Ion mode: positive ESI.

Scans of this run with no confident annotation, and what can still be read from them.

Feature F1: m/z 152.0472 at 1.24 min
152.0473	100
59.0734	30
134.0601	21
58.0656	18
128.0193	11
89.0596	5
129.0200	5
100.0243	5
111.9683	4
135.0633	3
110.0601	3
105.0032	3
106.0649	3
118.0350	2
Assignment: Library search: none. No formula scored well. By mass alone: 89.0596 C4H9O2+, 58.0656 C3H8N+. Often a marker: 89.0596 (polyethylene glycol unit); isomers are possible.

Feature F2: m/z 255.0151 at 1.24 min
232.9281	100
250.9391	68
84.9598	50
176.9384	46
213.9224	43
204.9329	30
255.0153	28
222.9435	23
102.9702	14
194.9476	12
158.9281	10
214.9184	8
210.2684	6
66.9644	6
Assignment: Likely inorganic or metal-containing ion. Confidence 0.80.

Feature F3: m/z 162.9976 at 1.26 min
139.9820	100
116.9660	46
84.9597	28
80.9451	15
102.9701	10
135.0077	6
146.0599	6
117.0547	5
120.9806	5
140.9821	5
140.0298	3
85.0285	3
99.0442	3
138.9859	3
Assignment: Likely inorganic or metal-containing ion. This scan alone may not settle the call. Confidence 0.78.
